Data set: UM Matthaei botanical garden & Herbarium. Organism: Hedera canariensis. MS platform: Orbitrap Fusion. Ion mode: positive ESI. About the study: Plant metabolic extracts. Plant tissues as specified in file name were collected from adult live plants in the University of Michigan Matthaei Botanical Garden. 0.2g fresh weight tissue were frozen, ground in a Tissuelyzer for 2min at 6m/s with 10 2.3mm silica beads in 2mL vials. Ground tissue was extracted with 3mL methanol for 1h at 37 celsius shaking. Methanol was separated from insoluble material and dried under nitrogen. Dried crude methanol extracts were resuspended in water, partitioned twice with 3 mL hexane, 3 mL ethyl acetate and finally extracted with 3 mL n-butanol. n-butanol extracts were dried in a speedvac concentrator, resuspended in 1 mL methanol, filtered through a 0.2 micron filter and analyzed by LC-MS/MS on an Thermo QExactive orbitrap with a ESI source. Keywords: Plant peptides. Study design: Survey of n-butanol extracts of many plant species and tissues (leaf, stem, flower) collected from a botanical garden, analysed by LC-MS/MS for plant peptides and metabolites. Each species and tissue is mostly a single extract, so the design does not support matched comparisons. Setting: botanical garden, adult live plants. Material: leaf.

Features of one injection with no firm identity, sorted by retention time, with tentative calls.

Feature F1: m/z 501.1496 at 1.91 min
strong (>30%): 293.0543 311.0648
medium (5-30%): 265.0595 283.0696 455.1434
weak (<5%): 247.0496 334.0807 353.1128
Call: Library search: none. No formula scored well. Precursor loses CH2O2 to 455.1434.

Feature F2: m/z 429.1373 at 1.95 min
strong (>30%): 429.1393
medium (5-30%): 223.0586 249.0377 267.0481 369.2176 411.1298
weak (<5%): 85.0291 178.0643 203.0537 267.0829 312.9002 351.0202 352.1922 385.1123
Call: C17H26NaO11+; most likely C17H26O11 as [M+Na]+. No structure assigned. Confidence 0.75.
Assigned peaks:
429.1393 = precursor
267.0481 = C10H12NaO7+
249.0377 = C10H10NaO6+
223.0586 = C9H12NaO5+
203.0537 = C6H12NaO6+
85.0291 = C4H5O2+

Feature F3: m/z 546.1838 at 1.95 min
strong (>30%): 304.1178 352.1025 366.1181 384.1284 546.1796
medium (5-30%): 85.0290 121.0652 138.0912 322.1284 334.0917 338.1221 348.1071
weak (<5%): 324.1077 356.1313
Call: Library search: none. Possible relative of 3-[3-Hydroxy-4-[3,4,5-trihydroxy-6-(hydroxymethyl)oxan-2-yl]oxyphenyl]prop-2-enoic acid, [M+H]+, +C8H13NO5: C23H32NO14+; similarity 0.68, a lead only. No formula scored well. Small ions: 138.0912 C8H12NO+, 121.0652 C8H9O+.

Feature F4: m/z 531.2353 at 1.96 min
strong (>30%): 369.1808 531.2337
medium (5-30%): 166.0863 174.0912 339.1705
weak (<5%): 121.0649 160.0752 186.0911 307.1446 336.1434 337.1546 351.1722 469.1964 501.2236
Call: C27H35N2O9+; most likely C27H34N2O9 as [M+H]+. No structure assigned. Confidence 0.87.
Assigned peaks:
531.2337 = precursor
501.2236 = C26H33N2O8+ loss of CH2O
369.1808 = C21H25N2O4+
339.1705 = C20H23N2O3+
307.1446 = C19H19N2O2+
186.0911 = C12H12NO+
174.0912 = C11H12NO+
166.0863 = C9H12NO2+
160.0752 = C10H10NO+
121.0649 = C8H9O+

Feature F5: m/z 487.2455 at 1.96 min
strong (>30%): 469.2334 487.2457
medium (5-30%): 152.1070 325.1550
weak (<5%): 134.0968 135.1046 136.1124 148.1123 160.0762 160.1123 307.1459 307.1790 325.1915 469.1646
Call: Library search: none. Tentative formulas, best first: C26H35N2O7+ 0.23. Small ions: 152.1070 C9H14NO+.

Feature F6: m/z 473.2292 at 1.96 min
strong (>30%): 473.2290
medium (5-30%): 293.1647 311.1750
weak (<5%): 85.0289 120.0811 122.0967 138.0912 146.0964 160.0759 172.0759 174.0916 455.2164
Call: C25H33N2O7+; most likely C25H32N2O7 as [M+H]+. No structure assigned. Confidence 0.82.
Assigned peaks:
473.2290 = precursor
311.1750 = C19H23N2O2+
293.1647 = C19H21N2O+
172.0759 = C11H10NO+
160.0759 = C10H10NO+
146.0964 = C10H12N+
138.0912 = C8H12NO+
122.0967 = C8H12N+
120.0811 = C8H10N+
Possible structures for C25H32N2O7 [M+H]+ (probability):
CC=C1CN2C3Cc4c(n(C5OC(CO)C(O)C(O)C5O)c5ccccc45)C2(O)CC1C3CO (in silico): 0.15
other: 0.85

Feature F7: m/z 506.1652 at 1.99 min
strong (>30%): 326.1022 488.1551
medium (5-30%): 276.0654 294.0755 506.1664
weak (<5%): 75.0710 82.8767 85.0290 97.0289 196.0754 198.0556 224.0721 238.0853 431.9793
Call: C24H28NO11+; most likely C24H27NO11 as [M+H]+. No structure assigned. Confidence 0.80.
Assigned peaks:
506.1664 = precursor
488.1551 = C24H26NO10+ loss of H2O
326.1022 = C18H16NO5+
294.0755 = C17H12NO4+
276.0654 = C17H10NO3+
196.0754 = C13H10NO+

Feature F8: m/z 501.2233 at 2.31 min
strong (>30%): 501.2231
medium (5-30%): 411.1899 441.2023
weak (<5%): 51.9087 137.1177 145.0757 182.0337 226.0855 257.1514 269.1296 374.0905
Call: Best ion formula, uncertain: C26H33N2O8+. Confidence 0.85.
Assigned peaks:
501.2231 = precursor
441.2023 = C24H29N2O6+ loss of C2H4O2
411.1899 = C20H29NO8+•
269.1296 = C16H17N2O2+
226.0855 = C14H12NO2+
145.0757 = C9H9N2+
